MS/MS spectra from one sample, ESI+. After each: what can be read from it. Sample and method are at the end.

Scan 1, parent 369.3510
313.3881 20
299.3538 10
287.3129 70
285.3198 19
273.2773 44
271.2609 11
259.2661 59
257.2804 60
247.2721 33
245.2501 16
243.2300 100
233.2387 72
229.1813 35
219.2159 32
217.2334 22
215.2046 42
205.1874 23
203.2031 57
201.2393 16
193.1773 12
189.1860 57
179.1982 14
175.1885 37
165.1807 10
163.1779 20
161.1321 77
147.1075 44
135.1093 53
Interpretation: Ion formula probably C27H45+. A better scan would help confirm this. Much of the strong signal is not assigned to this ion. Elutes at 28.7 min.

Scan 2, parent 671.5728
671.5744 100 precursor
369.3520 16 C27H45+
303.2296 99 C18H32NaO2+
161.1324 5 C12H17+
147.1169 4 C11H15+
Interpretation: A weak lead: CE 18:2, C45H76O2, [M+Na]+. Elutes at 28.7 min.

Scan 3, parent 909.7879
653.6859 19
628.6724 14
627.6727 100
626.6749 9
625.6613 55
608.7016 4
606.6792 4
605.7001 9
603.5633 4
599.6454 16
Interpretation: The ion is C57H106NaO6+. A better scan would help confirm this. Elutes at 28.8 min.

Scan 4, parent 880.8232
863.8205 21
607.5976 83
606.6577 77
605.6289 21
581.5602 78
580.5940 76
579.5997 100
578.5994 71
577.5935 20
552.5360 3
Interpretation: The ion is C55H108NO6+. What was isolated is the M+2 isotope of that ion. Elutes at 28.8 min.

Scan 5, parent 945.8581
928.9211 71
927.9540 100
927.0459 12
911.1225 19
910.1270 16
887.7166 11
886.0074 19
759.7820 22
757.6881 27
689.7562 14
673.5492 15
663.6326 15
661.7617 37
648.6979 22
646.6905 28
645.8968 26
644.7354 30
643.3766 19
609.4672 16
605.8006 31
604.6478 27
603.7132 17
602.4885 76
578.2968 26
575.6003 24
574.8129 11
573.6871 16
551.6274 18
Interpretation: Ion formula probably C59H113N2O6+. This ion alone may not settle the call. Elutes at 28.8 min.

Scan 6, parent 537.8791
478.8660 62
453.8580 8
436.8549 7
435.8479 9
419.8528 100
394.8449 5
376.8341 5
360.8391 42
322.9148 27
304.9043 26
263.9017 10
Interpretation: Likely inorganic or metal-containing ion. Elutes at 28.8 min.

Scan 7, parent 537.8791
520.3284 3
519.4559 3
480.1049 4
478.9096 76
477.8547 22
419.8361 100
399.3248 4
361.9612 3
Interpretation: Likely inorganic or metal-containing ion. A better scan would help confirm this. Elutes at 28.8 min.

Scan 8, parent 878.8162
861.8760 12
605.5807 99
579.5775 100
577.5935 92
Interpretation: Ion formula probably C55H108NO6+. A better scan would help confirm this. Elutes at 28.9 min.

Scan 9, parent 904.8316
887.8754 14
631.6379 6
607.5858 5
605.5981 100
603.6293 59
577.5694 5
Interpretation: Ion formula probably C57H110NO6+. Elutes at 28.9 min.

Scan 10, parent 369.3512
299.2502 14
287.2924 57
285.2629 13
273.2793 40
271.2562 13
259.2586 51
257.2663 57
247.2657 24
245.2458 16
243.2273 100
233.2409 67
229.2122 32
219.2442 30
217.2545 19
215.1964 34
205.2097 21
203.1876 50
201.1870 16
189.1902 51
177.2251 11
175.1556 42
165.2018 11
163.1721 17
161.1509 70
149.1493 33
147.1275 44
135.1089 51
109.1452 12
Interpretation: The ion is C27H45+. A better scan would help confirm this. Much of the strong signal is not assigned to this ion. Elutes at 28.9 min.

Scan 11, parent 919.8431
683.9646 7
672.8528 7
651.6981 6
632.5680 38
631.5665 15 C41H75O4+
620.5702 100
619.5664 51 C40H75O4+
618.2687 6
617.5470 7 C35H73N2O6+
604.5391 34
603.5339 19
592.5377 33
591.5321 19
569.7663 6
522.0162 6
506.6777 6
456.5557 6
343.3753 7
292.7667 7
280.3230 6
265.2515 18 C18H33O+
247.2414 7 C18H31+
220.0205 7
172.1719 6
123.1174 11 C9H15+
109.1019 12 C8H13+
97.1007 11 C7H13+
95.0855 21 C7H11+
Interpretation: Ion formula probably C57H111N2O6+. This ion alone may not settle the call. Elutes at 29.0 min.

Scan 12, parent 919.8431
902.9261 31
901.8220 4
646.5785 10 C41H76NO4+
645.7270 4
632.6287 36
631.7016 17
621.6766 3
620.6347 100 C41H82NO2+
619.6270 47
618.6562 13 C42H84NO+
617.6438 4
606.6221 9
605.6025 6
604.5913 31
603.6115 17
592.5859 34
591.5375 19 C38H71O4+
578.6046 4
Interpretation: Ion formula probably C57H111N2O6+. This ion alone may not settle the call. Elutes at 29.0 min.

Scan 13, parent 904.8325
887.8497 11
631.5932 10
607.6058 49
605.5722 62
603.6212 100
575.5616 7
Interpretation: Ion formula probably C57H110NO6+. Elutes at 29.0 min.

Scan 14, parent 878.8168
861.8804 11
607.7029 4
605.6238 81 C41H81O2+
579.5955 100
577.6216 78
Interpretation: The ion is C55H108NO6+. Class: Glycerolipids. A better scan would help confirm this. Elutes at 29.0 min.

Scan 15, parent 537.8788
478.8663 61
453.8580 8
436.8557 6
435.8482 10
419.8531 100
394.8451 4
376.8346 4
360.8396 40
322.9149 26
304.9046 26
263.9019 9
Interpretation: Likely inorganic or metal-containing ion. Elutes at 29.0 min.

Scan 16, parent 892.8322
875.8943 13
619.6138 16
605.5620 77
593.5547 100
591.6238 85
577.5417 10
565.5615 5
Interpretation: Ion formula probably C56H110NO6+. Elutes at 29.0 min.

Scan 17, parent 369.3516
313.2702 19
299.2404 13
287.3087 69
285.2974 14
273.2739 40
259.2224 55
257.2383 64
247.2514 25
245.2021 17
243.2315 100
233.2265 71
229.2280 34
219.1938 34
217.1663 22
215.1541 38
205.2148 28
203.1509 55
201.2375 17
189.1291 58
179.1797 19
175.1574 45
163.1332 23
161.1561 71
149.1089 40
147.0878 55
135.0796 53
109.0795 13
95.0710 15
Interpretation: The ion is C27H45+. A better scan would help confirm this. Much of the strong signal is not assigned to this ion. Elutes at 29.0 min.

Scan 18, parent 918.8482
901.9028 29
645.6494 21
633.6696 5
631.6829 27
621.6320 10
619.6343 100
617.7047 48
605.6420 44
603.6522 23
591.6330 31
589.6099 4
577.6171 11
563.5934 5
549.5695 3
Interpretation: Ion formula probably C58H112NO6+. Elutes at 29.1 min.

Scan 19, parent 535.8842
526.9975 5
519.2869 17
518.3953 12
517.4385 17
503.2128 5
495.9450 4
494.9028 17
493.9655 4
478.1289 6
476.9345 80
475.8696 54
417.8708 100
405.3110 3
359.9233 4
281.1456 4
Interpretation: Likely inorganic or metal-containing ion. Elutes at 29.2 min.

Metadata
Organism or sample type: Homo sapiens
Acquired on: LTQ Velos ETD
Material: blood plasma
Clinical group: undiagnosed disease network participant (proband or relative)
Method: LC-MS/MS lipidomics positive mode
Project: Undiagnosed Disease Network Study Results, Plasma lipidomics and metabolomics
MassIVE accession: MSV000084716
